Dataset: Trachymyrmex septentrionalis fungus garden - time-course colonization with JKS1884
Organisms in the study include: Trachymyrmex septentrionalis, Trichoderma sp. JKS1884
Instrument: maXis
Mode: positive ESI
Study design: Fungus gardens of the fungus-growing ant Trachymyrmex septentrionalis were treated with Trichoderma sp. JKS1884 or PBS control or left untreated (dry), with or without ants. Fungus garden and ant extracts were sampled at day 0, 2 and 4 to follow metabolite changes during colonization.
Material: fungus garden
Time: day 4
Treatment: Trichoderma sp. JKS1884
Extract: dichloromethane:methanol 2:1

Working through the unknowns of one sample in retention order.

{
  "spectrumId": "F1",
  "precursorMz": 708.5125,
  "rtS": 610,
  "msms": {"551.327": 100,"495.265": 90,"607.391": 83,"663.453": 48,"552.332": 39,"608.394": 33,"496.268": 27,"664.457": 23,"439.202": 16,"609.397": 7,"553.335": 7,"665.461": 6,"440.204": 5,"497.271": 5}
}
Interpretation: Formula candidates: C37H75NO9P+ 0.16. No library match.

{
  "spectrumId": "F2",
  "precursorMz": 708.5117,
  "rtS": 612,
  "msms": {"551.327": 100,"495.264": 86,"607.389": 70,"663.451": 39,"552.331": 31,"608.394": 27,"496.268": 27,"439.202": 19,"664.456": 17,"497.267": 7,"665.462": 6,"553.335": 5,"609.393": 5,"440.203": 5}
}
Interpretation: Formula candidates: C37H75NO9P+ 0.12. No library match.

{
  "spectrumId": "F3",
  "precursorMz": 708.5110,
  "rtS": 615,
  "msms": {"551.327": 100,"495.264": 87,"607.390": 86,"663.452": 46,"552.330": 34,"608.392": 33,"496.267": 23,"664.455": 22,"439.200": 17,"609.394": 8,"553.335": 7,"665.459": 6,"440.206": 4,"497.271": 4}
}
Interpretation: Formula candidates: C37H75NO9P+ 0.13. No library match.

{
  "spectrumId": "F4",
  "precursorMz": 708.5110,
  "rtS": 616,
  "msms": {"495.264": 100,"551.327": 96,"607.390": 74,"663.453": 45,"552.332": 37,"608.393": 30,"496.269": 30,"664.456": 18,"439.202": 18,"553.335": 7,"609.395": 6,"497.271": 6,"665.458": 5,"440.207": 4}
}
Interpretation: Formula candidates: C37H75NO9P+ 0.13. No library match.

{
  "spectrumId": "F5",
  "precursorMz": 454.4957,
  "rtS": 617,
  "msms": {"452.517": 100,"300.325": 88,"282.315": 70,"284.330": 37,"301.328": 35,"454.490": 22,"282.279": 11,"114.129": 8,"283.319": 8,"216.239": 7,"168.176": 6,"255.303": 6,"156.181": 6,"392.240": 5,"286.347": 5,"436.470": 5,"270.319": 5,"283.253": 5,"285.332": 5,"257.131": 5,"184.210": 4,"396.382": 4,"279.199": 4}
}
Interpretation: Ion formula probably C30H64NO+. A better scan would help confirm this.

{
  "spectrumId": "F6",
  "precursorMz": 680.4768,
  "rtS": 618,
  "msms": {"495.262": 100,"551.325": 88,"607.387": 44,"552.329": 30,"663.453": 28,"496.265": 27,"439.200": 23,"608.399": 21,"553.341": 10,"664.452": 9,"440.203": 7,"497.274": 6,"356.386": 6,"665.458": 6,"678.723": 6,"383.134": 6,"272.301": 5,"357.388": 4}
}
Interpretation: Ion formula probably C42H67NO4P+.

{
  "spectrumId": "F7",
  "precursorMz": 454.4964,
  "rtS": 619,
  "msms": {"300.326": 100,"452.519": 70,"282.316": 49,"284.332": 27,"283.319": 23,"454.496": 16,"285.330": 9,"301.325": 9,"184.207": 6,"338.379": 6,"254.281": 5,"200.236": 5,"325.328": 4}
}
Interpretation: Ion formula probably C30H64NO+. A better scan would help confirm this.
Annotated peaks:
454.496 C30H64NO+ (precursor)
338.379 C23H48N+
300.326 C19H42NO+
284.332 C19H42N+
282.316 C19H40N+
184.207 C12H26N+

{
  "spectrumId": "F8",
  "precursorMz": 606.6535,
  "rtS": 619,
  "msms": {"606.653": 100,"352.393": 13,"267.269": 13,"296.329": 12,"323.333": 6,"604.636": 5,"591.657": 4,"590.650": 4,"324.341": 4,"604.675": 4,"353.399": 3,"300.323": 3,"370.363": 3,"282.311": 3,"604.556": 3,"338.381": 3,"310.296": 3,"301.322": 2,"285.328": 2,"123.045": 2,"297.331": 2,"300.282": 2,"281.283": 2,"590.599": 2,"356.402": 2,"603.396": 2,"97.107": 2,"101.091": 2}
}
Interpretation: Reads as siloxane background ion. A better scan would help confirm this.

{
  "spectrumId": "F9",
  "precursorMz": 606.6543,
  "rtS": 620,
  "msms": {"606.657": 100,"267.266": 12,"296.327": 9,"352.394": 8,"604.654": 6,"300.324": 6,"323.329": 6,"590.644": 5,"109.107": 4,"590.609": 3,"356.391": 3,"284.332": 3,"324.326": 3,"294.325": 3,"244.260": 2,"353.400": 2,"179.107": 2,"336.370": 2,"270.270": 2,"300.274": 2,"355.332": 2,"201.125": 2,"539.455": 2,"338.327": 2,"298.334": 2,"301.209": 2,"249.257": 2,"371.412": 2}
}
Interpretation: Reads as siloxane background ion. A better scan would help confirm this.

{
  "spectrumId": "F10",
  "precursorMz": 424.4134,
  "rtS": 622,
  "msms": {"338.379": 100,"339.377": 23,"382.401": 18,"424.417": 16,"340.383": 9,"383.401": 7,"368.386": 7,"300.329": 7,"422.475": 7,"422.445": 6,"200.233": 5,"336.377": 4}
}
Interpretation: Ion formula probably C27H54NO2+. A better scan would help confirm this.
Annotated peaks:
424.417 C27H54NO2+ (precursor)
338.379 C23H48N+
300.329 C19H42NO+

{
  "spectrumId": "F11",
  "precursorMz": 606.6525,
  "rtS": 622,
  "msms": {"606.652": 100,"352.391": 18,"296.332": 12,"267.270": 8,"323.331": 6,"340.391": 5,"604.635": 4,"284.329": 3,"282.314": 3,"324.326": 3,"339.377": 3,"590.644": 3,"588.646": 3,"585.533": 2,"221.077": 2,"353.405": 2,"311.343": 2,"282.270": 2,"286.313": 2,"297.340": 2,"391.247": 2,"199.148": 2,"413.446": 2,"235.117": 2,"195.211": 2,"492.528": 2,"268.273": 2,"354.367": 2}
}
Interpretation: Reads as siloxane background ion. A better scan would help confirm this.

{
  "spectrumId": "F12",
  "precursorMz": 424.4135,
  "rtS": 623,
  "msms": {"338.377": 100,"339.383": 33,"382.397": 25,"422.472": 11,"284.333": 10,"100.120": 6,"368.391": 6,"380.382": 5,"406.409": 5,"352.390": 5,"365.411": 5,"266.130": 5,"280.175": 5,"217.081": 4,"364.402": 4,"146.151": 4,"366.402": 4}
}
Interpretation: Ion formula probably C27H54NO2+. A better scan would help confirm this.

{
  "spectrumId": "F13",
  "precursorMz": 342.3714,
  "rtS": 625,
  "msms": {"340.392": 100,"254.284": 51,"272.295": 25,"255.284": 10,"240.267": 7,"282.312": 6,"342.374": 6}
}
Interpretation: Ion formula probably C22H48NO+. This spectrum alone may not be enough to confirm it. Some main peaks are unassigned, so the spectrum may be mixed.

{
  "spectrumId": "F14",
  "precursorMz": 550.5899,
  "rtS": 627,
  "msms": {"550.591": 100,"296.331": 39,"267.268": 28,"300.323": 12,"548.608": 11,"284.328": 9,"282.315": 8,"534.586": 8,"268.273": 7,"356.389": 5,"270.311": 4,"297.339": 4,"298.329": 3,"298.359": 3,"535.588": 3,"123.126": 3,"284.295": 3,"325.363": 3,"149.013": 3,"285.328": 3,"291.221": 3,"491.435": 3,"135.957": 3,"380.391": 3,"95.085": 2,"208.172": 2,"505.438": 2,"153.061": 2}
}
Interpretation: Ion formula probably C37H76NO+. A better scan would help confirm this.
Annotated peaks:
550.591 C37H76NO+ (precursor)
380.391 C25H50NO+
356.389 C23H50NO+
296.331 C20H42N+
284.295 C18H38NO+
267.268 C18H35O+

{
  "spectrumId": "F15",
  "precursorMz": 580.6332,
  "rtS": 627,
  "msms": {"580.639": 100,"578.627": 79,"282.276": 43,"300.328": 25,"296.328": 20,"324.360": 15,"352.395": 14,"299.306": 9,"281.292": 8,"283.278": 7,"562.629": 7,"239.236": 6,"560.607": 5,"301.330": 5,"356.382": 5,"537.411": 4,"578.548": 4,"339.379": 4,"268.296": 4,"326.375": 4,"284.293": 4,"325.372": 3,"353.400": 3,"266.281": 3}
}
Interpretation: Ion formula probably C39H82NO+. A better scan would help confirm this.

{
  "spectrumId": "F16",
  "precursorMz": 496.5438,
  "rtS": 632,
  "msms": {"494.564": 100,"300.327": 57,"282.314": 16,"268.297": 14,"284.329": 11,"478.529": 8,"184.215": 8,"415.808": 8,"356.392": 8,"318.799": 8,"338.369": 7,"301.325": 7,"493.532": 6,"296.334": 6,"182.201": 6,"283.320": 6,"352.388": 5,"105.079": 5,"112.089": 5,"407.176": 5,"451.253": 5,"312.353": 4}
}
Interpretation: The ion is C33H70NO+. A better scan would help confirm this.

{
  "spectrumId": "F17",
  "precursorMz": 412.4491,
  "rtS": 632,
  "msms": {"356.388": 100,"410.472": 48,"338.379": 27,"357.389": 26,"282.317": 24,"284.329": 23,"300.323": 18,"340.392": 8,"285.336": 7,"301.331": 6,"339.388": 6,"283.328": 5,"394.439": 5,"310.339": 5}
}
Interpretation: Ion formula probably C27H58NO+. A better scan would help confirm this.
Annotated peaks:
356.388 C23H50NO+
338.379 C23H48N+
282.317 C19H40N+

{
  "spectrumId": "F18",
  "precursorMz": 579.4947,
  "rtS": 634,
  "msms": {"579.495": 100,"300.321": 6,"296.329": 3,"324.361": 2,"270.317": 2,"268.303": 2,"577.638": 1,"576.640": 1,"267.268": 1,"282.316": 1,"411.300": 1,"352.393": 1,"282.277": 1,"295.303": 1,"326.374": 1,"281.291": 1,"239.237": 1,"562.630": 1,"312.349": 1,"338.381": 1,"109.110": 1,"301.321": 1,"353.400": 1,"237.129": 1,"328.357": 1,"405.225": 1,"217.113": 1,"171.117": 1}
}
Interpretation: The ion is C34H68NaO5+. This ion alone may not settle the call.

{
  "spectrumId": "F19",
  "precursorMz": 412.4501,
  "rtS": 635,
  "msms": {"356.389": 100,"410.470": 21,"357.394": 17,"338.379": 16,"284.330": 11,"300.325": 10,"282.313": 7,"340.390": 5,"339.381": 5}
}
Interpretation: Ion formula probably C27H58NO+. A better scan would help confirm this.
Annotated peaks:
356.389 C23H50NO+
338.379 C23H48N+
